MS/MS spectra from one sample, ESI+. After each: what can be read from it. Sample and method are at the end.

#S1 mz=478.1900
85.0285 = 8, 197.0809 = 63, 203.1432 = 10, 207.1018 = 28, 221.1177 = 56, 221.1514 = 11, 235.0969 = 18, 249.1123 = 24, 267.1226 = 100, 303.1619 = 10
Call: C20H32NO12+; most likely C20H28O12 as [M+NH4]+. No structure assigned. Observed at 151 s.
Fragment ions: 85.0285 = C4H5O2+; 197.0809 = C10H13O4+; 203.1432 = C14H19O+; 207.1018 = C12H15O3+; 221.1177 = C13H17O3+; 235.0969 = C13H15O4+; 249.1123 = C14H17O4+; 267.1226 = C14H19O5+

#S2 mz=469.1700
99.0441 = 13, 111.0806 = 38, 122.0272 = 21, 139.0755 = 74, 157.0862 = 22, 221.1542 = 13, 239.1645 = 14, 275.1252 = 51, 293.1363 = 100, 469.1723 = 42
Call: Best ion formula, uncertain: C20H30NaO11+. Observed at 152 s.
Fragment ions: 99.0441 = C5H7O2+; 111.0806 = C7H11O+; 139.0755 = C8H11O2+; 157.0862 = C8H13O3+; 221.1542 = C14H21O2+; 239.1645 = C14H23O3+; 275.1252 = C14H20NaO4+ loss of C6H10O7; 293.1363 = C14H22NaO5+ loss of C6H8O6; 469.1723 = C20H30NaO11+ precursor

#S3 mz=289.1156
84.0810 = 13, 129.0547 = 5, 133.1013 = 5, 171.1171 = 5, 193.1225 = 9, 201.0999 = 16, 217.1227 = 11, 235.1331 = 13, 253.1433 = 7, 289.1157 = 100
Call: Best ion formula, uncertain: C13H18N2NaO4+. Another ion of the same compound would help confirm this. Observed at 152 s.
Fragment ions: 84.0810 = C5H10N+; 129.0547 = C6H9O3+ loss of C7H9N2NaO; 133.1013 = C10H13+ loss of C3H5N2NaO4; 193.1225 = C12H17O2+ loss of CHN2NaO2; 201.0999 = C10H14N2NaO+ loss of C3H4O3; 289.1157 = C13H18N2NaO4+ precursor

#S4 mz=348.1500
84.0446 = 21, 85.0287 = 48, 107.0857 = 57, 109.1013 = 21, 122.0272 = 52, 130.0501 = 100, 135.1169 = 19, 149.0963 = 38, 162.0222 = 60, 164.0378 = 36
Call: Best ion formula, uncertain: C15H26NO6S+. This scan alone may not settle the call. Observed at 153 s.
Fragment ions: 84.0446 = C4H6NO+; 85.0287 = C4H5O2+; 107.0857 = C8H11+; 109.1013 = C8H13+; 122.0272 = C3H8NO2S+; 130.0501 = C5H8NO3+; 135.1169 = C10H15+; 149.0963 = C10H13O+ loss of C5H13NO5S; 162.0222 = C5H8NO3S+ loss of C10H18O3; 164.0378 = C5H10NO3S+ loss of C10H16O3

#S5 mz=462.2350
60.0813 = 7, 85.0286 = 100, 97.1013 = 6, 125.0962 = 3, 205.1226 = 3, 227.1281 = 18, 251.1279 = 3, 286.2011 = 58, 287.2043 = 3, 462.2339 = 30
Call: C21H36NO10+; most likely C21H35NO10 as [M+H]+. No structure assigned. Likely class: Fatty Acyls. Observed at 153 s.
Fragment ions: 60.0813 = C3H10N+; 85.0286 = C4H5O2+; 97.1013 = C7H13+; 227.1281 = C12H19O4+; 286.2011 = C15H28NO4+ loss of C6H8O6; 462.2339 = C21H36NO10+ precursor

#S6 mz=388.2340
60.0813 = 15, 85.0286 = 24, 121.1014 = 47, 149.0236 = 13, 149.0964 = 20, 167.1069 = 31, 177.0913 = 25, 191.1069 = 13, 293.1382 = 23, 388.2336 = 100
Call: Tentatively the lipid CAR 12:2;O3 (C19H33NO7, [M+H]+). Observed at 153 s.
Fragment ions: 60.0813 = C3H10N+; 85.0286 = C4H5O2+; 121.1014 = C9H13+; 149.0236 = C8H5O3+; 149.0964 = C10H13O+; 167.1069 = C10H15O2+; 177.0913 = C11H13O2+; 191.1069 = C12H15O2+ loss of C7H19NO5; 293.1382 = C16H21O5+ loss of C3H13NO2; 388.2336 = C19H34NO7+ precursor

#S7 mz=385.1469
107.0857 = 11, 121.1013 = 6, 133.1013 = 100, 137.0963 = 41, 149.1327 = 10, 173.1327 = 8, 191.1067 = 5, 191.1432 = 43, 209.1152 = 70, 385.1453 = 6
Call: C16H26NaO9+; most likely C16H26O9 as [M+Na]+. No structure assigned. Observed at 156 s.
Fragment ions: 107.0857 = C8H11+; 121.1013 = C9H13+; 133.1013 = C10H13+; 137.0963 = C9H13O+; 149.1327 = C11H17+; 173.1327 = C13H17+; 191.1067 = C12H15O2+ loss of C4H11NaO7; 191.1432 = C13H19O+ loss of C3H7NaO8; 209.1152 = C10H18NaO3+ loss of C6H8O6; 385.1453 = C16H26NaO9+ precursor

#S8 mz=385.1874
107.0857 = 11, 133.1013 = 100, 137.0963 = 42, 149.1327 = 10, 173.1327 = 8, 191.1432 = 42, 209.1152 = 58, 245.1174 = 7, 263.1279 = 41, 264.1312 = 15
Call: C19H29O8+; most likely C19H28O8 as [M+H]+. No structure assigned. This scan alone may not settle the call. Observed at 157 s.
Fragment ions: 107.0857 = C8H11+; 133.1013 = C10H13+; 137.0963 = C9H13O+; 149.1327 = C11H17+; 173.1327 = C13H17+; 191.1432 = C13H19O+ loss of C6H10O7; 263.1279 = C15H19O4+ loss of C4H10O4
Ranked candidates for C19H28O8 [M+H]+: CC1=CC(=O)CC(C)(C)C1C=CC(C)OC1OC(C(=O)O)C(O)C(O)C1O (in silico) 0.11; not listed 0.89

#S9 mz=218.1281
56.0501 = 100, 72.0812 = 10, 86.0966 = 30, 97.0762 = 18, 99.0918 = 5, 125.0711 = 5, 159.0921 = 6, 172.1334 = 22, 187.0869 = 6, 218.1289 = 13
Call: Likely Noramidopyrine, CNc1c(C)n(C)n(-c2ccccc2)c1=O (C12H15N3O, [M+H]+). Likely class: Azoles. Observed at 157 s.
Fragment ions: 56.0501 = C3H6N+ loss of C9H10N2O; 72.0812 = C4H10N+ loss of C8H6N2O; 86.0966 = C5H12N+ loss of C7H4N2O; 97.0762 = C5H9N2+ loss of C7H7NO; 99.0918 = C5H11N2+ loss of C7H5NO; 125.0711 = C6H9N2O+ loss of C6H7N; 159.0921 = C10H11N2+ loss of C2H5NO; 187.0869 = C11H11N2O+ loss of CH5N; 218.1289 = C12H16N3O+ precursor
Ranked candidates for C12H15N3O [M+H]+: Noramidopyrine, CNc1c(C)n(C)n(-c2ccccc2)c1=O 0.86; not listed 0.14

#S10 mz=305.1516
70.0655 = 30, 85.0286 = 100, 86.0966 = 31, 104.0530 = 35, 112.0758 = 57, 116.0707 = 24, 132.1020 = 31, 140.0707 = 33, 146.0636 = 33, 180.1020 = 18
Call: Best ion formula, uncertain: C16H21N2O4+. This spectrum alone may not be enough to confirm it. Observed at 159 s.
Fragment ions: 70.0655 = C4H8N+; 85.0286 = C4H5O2+; 86.0966 = C5H12N+; 112.0758 = C6H10NO+ loss of C10H11NO3; 116.0707 = C5H10NO2+ loss of C11H11NO2; 132.1020 = C6H14NO2+ loss of C10H7NO2; 140.0707 = C7H10NO2+ loss of C9H11NO2; 180.1020 = C10H14NO2+ loss of C6H7NO2

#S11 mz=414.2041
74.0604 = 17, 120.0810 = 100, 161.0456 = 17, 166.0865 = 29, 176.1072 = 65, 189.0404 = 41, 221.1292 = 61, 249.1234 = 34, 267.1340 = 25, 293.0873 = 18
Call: [M+H]+ of C22H27N3O5; probably Phe-Thr-Phe, CC(O)C(NC(=O)C(N)Cc1ccccc1)C(=O)NC(Cc1ccccc1)C(=O)O or a near isomer. Likely class: Polypeptides. Observed at 160 s.
Fragment ions: 74.0604 = C3H8NO+; 120.0810 = C8H10N+; 161.0456 = C6H9O5+; 166.0865 = C9H12NO2+; 176.1072 = C11H14NO+; 221.1292 = C12H17N2O2+ loss of C10H11NO3; 249.1234 = C13H17N2O3+ loss of C9H11NO2; 267.1340 = C13H19N2O4+ loss of C9H9NO
Ranked candidates for C22H27N3O5 [M+H]+: Phe-Thr-Phe, CC(O)C(NC(=O)C(N)Cc1ccccc1)C(=O)NC(Cc1ccccc1)C(=O)O 0.74; not listed 0.26

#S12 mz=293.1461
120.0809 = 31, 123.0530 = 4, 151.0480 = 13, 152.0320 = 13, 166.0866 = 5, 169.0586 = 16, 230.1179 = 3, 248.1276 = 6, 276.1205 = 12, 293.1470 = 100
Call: C13H22N2NaO4+; most likely C13H22N2O4 as [M+Na]+. No structure assigned. Likely class: Carboxylic acids and derivatives. This scan alone may not settle the call. Observed at 160 s.
Fragment ions: 120.0809 = C8H10N+ loss of C5H12NNaO4; 123.0530 = C4H8N2NaO+ loss of C9H14O3; 151.0480 = C5H8N2NaO2+ loss of C8H14O2; 152.0320 = C5H7NNaO3+ loss of C8H15NO; 166.0866 = C9H12NO2+ loss of C4H10NNaO2; 169.0586 = C5H10N2NaO3+ loss of C8H12O; 276.1205 = C13H19NNaO4+ loss of NH3; 293.1470 = C13H22N2NaO4+ precursor

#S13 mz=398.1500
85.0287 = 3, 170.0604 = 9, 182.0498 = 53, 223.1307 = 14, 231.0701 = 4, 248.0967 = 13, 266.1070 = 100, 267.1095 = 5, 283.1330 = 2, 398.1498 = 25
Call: Tentatively 2-Methylthioribosyl-trans-zeatin, CSc1nc(NCC=C(C)CO)c2ncn(C3OC(CO)C(O)C3O)c2n1 (C16H23N5O5S, [M+H]+). Observed at 161 s.
Fragment ions: 182.0498 = C6H8N5S+; 223.1307 = C11H17N3O2+•; 266.1070 = C11H16N5OS+ loss of C5H8O4; 398.1498 = C16H24N5O5S+ precursor
Ranked candidates for C16H23N5O5S [M+H]+: 2-Methylthioribosyl-trans-zeatin, CSc1nc(NCC=C(C)CO)c2ncn(C3OC(CO)C(O)C3O)c2n1 0.69; not listed 0.31

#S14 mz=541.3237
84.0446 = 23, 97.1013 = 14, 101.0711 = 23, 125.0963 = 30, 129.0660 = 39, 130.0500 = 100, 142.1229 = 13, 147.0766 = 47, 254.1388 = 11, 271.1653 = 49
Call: Best ion formula, uncertain: C26H45N4O8+. Likely class: Carboxylic acids and derivatives. Observed at 163 s.
Fragment ions: 84.0446 = C4H6NO+; 97.1013 = C7H13+; 101.0711 = C4H9N2O+; 125.0963 = C8H13O+; 129.0660 = C5H9N2O2+; 130.0500 = C5H8NO3+; 142.1229 = C8H16NO+; 147.0766 = C5H11N2O3+; 254.1388 = C13H20NO4+; 271.1653 = C13H23N2O4+

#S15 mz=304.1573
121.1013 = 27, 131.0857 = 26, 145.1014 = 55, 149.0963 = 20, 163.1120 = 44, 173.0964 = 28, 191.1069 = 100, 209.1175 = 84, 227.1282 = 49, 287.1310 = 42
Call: Best ion formula, uncertain: C14H26NO4S+. This scan alone may not settle the call. Observed at 163 s.
Fragment ions: 121.1013 = C9H13+ loss of C5H13NO4S; 131.0857 = C10H11+ loss of C4H15NO4S; 145.1014 = C11H13+ loss of C3H13NO4S; 149.0963 = C10H13O+ loss of C4H13NO3S; 163.1120 = C11H15O+ loss of C3H11NO3S; 173.0964 = C12H13O+ loss of C2H13NO3S; 191.1069 = C12H15O2+ loss of C2H11NO2S; 209.1175 = C12H17O3+ loss of C2H9NOS; 227.1282 = C12H19O4+ loss of C2H7NS; 287.1310 = C14H23O4S+ loss of NH3

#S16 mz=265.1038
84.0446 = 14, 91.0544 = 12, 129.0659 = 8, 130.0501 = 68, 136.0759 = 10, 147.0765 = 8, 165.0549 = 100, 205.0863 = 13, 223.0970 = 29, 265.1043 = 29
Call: C12H18NaO5+; most likely C12H18O5 as [M+Na]+. No structure assigned. This scan alone may not settle the call. Observed at 164 s.
Fragment ions: 91.0544 = C7H7+ loss of C5H11NaO5; 165.0549 = C9H9O3+ loss of C3H9NaO2; 205.0863 = C12H13O3+ loss of H5NaO2; 223.0970 = C12H15O4+ loss of H3NaO; 265.1043 = C12H18NaO5+ precursor

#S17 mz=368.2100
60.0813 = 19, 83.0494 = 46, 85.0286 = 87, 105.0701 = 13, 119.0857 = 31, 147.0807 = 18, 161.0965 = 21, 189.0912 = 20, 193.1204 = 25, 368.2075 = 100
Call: C19H30NO6+; most likely C19H29NO6 as [M+H]+. No structure assigned. Observed at 165 s.
Fragment ions: 60.0813 = C3H10N+; 83.0494 = C5H7O+; 85.0286 = C4H5O2+; 105.0701 = C8H9+; 119.0857 = C9H11+; 147.0807 = C10H11O+; 161.0965 = C11H13O+; 189.0912 = C12H13O2+ loss of C7H17NO4; 368.2075 = C19H30NO6+ precursor

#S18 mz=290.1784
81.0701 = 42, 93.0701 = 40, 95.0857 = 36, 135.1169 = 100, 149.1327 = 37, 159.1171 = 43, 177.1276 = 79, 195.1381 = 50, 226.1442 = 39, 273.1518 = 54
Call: Ion formula C14H28NO3S+; adduct and structure open. This scan alone may not settle the call. Observed at 165 s.
Fragment ions: 81.0701 = C6H9+; 93.0701 = C7H9+ loss of C7H19NO3S; 95.0857 = C7H11+ loss of C7H17NO3S; 135.1169 = C10H15+ loss of C4H13NO3S; 149.1327 = C11H17+ loss of C3H11NO3S; 159.1171 = C12H15+ loss of C2H13NO3S; 177.1276 = C12H17O+ loss of C2H11NO2S; 195.1381 = C12H19O2+ loss of C2H9NOS; 226.1442 = C12H20NO3+ loss of C2H8S; 273.1518 = C14H25O3S+ loss of NH3

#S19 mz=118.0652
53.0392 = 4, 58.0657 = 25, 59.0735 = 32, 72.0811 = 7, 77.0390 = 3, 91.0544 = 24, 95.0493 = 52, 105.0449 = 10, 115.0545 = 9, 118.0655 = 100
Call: Ion formula C8H8N+; adduct and structure open. Observed at 167 s.

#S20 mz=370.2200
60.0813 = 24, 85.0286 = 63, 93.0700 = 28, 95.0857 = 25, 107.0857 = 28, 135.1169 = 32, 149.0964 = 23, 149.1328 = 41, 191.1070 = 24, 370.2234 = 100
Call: C19H32NO6+; most likely C19H31NO6 as [M+H]+. No structure assigned. Likely class: Fatty Acyls. Observed at 168 s.
Fragment ions: 60.0813 = C3H10N+; 85.0286 = C4H5O2+; 93.0700 = C7H9+; 95.0857 = C7H11+; 107.0857 = C8H11+; 135.1169 = C10H15+; 149.0964 = C10H13O+; 149.1328 = C11H17+; 191.1070 = C12H15O2+ loss of C7H17NO4; 370.2234 = C19H32NO6+ precursor

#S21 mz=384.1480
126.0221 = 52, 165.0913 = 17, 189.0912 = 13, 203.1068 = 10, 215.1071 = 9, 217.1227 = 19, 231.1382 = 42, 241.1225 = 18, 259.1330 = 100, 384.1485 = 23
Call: C18H26NO6S+; most likely C18H25NO6S as [M+H]+. No structure assigned. Observed at 170 s.
Fragment ions: 126.0221 = C2H8NO3S+; 165.0913 = C10H13O2+; 189.0912 = C12H13O2+ loss of C6H13NO4S; 203.1068 = C13H15O2+ loss of C5H11NO4S; 215.1071 = C14H15O2+ loss of C4H11NO4S; 217.1227 = C14H17O2+ loss of C4H9NO4S; 231.1382 = C15H19O2+ loss of C3H7NO4S; 241.1225 = C16H17O2+ loss of C2H9NO4S; 259.1330 = C16H19O3+ loss of C2H7NO3S; 384.1485 = C18H26NO6S+ precursor

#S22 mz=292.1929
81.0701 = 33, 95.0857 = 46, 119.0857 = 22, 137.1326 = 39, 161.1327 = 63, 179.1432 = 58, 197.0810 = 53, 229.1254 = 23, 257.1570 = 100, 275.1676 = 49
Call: Mass differences fit NH3 to 275.1676, H2O + NH3 to 257.1570. By mass alone: 161.1327 C12H17+, 81.0701 C6H9+. Tentative formulas, best first: C14H30NO3S+ (86% of fragment height). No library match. Observed at 171 s.

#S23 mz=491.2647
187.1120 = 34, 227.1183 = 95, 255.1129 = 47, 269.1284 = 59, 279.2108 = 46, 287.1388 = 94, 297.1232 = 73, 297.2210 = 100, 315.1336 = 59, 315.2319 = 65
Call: Best ion formula, uncertain: C27H39O8+. Observed at 173 s.
Fragment ions: 187.1120 = C13H15O+; 279.2108 = C21H27+; 297.2210 = C21H29O+ loss of C6H10O7; 315.2319 = C21H31O2+ loss of C6H8O6

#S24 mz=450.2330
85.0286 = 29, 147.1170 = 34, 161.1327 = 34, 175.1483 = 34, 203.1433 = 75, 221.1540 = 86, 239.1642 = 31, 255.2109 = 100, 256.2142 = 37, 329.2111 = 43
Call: Best ion formula, uncertain: C20H36NO10+. This scan alone may not settle the call. Observed at 173 s.
Fragment ions: 85.0286 = C4H5O2+; 147.1170 = C11H15+; 161.1327 = C12H17+; 175.1483 = C13H19+; 203.1433 = C14H19O+; 221.1540 = C14H21O2+; 239.1642 = C14H23O3+; 255.2109 = C19H27+ loss of CH9NO10

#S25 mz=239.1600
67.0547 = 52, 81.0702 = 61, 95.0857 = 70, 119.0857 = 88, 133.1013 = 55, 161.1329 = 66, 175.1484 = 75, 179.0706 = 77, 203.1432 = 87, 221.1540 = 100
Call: By mass alone: 161.1329 C12H17+, 67.0547 C5H7+. No confident formula. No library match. Observed at 173 s.

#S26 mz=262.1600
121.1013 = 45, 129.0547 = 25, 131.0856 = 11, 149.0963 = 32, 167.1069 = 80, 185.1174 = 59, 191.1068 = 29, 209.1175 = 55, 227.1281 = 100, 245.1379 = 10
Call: By mass alone: 131.0856 C10H11+. No confident formula. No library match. Observed at 174 s.

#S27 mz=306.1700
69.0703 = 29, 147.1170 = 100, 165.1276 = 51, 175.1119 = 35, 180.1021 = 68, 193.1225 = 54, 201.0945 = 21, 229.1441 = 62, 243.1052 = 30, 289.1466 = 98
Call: Best ion formula, uncertain: C17H24NO4+. This scan alone may not settle the call. Observed at 174 s.
Fragment ions: 69.0703 = C5H9+; 147.1170 = C11H15+ loss of C6H9NO4; 165.1276 = C11H17O+ loss of C6H7NO3; 175.1119 = C12H15O+ loss of C5H9NO3; 180.1021 = C10H14NO2+ loss of C7H10O2; 193.1225 = C12H17O2+ loss of C5H7NO2; 229.1441 = C12H21O4+ loss of C5H3N

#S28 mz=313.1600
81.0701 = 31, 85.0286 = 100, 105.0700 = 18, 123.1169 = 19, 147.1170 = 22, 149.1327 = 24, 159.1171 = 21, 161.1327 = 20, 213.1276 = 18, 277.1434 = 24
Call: By mass alone: 161.1327 C12H17+, 159.1171 C12H15+, 149.1327 C11H17+, 147.1170 C11H15+, 123.1169 C9H15+, 105.0700 C8H9+, 85.0286 C4H5O2+, 81.0701 C6H9+. No confident formula. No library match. Observed at 174 s.

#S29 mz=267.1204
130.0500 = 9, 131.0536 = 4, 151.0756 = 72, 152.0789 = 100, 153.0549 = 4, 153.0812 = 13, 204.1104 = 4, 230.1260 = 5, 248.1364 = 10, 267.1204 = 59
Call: Best ion formula, uncertain: C12H20NaO5+. This scan alone may not settle the call. Observed at 175 s.

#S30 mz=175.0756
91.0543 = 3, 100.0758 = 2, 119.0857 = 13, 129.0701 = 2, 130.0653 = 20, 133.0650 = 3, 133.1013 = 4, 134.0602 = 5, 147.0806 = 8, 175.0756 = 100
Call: Best ion formula, uncertain: C11H11O2+. Observed at 175 s.

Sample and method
Organism or sample type: Homo sapiens
Instrument: Q Exactive
This injection: method: C18 positive ESI, Q Exactive; extract: methanol; material: urine; clinical group: healthy
Data set: Amerindians UrbanizationGradient
Accession: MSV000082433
